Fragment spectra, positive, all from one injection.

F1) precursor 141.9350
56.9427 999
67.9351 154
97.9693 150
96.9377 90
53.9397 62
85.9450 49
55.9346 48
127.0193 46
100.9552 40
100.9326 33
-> Likely inorganic or metal-containing ion.

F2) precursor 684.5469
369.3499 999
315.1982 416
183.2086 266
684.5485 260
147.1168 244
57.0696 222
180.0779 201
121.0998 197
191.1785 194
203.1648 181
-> Small ions: 147.1168 C11H15+, 57.0696 C4H9+.

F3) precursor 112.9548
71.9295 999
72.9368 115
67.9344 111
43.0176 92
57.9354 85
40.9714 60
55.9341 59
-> Likely inorganic or metal-containing ion.

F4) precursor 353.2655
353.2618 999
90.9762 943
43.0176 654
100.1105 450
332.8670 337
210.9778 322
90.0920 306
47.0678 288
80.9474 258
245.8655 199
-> Small ions: 43.0176 C2H3O+.

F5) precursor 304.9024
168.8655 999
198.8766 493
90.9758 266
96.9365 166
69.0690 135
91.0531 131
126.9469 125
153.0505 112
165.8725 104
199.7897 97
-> Likely inorganic or metal-containing ion.

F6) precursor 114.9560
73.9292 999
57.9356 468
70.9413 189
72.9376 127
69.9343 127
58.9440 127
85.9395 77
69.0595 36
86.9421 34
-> Likely inorganic or metal-containing ion.

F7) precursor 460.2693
46.0654 999 C2H8N+
428.8203 135
119.0869 131
120.0842 128
210.9181 111
341.2957 92
241.9295 77
415.2118 77 C24H31O6+
226.0853 77 C14H12NO2+
90.9745 67
-> Ion formula probably C26H38NO6+.

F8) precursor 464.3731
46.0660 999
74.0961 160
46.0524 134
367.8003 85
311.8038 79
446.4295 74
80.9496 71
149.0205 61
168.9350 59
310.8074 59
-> Ion formula probably C28H50NO4+. Class: Benzene and substituted derivatives.

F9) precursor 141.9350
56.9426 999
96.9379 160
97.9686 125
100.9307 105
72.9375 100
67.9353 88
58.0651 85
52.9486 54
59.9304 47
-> Likely inorganic or metal-containing ion.

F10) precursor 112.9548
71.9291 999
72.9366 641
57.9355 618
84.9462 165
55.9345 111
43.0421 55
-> Likely inorganic or metal-containing ion.

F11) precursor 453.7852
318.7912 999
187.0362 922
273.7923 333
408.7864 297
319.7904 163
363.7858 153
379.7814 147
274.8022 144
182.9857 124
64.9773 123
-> Likely inorganic or metal-containing ion.

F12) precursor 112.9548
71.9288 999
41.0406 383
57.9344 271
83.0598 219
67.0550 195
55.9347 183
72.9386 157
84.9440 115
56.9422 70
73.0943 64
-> Likely inorganic or metal-containing ion.

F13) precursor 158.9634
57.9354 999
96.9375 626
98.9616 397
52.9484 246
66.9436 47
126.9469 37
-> Likely inorganic or metal-containing ion.

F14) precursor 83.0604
55.0544 999
42.0340 906 C2H4N+
41.0388 778 C3H5+
53.0383 323
68.9503 317
83.0594 309 C4H7N2+ (precursor)
69.0447 104 C3H5N2+
43.0528 70
68.0370 64
42.0597 34
-> Composition C4H7N2+; not identified further.

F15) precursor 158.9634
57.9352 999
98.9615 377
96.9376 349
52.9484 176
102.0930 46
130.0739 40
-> Likely inorganic or metal-containing ion.

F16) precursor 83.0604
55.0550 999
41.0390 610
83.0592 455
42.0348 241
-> Ion formula probably C4H7N2+. This spectrum alone may not be enough to confirm it.

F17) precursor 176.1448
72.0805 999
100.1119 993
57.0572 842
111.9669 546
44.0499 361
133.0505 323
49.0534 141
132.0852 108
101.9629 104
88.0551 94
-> Small ions: 100.1119 C6H14N+, 72.0805 C4H10N+, 44.0499 C2H6N+.

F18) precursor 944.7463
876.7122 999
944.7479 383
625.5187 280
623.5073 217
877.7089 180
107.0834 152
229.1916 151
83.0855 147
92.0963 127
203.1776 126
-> Small ions: 83.0855 C6H11+.

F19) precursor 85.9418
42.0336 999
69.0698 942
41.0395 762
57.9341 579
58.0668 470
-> Not annotated.

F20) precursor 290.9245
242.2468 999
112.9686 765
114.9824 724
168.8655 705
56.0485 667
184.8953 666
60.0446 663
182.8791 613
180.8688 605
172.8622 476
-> Small ions: 60.0446 C2H6NO+.

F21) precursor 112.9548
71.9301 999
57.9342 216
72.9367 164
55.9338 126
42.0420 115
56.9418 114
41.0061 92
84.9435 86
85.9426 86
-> Likely inorganic or metal-containing ion.

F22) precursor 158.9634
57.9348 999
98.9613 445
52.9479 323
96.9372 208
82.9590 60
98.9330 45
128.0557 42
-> Likely inorganic or metal-containing ion.

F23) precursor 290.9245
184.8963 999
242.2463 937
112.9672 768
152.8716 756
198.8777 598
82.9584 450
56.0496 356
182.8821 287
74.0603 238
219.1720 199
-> Likely inorganic or metal-containing ion. A better scan would help confirm this.

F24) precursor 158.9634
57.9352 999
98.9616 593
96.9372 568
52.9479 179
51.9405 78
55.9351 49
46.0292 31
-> Likely inorganic or metal-containing ion.

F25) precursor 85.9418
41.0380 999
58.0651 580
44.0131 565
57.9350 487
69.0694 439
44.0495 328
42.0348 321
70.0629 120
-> Not annotated.

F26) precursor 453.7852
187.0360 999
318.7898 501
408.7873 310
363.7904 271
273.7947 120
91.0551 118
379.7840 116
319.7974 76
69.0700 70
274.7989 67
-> Likely inorganic or metal-containing ion.

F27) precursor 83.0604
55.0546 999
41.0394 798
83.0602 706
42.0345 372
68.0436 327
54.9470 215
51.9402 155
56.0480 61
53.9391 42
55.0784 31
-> Ion formula probably C4H7N2+. This spectrum alone may not be enough to confirm it.

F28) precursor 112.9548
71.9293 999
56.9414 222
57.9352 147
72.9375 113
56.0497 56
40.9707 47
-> Likely inorganic or metal-containing ion.

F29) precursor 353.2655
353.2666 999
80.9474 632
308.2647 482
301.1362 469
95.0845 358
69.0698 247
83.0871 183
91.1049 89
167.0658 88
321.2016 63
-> Small ions: 69.0698 C5H9+.

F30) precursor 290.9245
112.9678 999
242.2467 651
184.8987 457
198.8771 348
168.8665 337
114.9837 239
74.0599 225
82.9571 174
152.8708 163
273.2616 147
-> Small ions: 74.0599 C3H8NO+.

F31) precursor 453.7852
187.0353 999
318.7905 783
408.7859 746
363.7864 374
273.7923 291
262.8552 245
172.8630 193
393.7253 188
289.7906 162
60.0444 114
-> Likely inorganic or metal-containing ion.

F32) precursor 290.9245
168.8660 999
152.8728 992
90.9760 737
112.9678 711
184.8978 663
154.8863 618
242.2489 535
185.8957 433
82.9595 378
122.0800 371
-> Likely inorganic or metal-containing ion.

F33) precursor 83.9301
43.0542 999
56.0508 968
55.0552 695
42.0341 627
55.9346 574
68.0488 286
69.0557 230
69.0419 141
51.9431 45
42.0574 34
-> Losses from the precursor: CO to 55.9346.

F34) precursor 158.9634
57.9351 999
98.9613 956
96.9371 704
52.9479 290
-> Likely inorganic or metal-containing ion.

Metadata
Organism or sample type: Homo sapiens
Mass spectrometer: 6545 Q-TOF LC/MS
Study: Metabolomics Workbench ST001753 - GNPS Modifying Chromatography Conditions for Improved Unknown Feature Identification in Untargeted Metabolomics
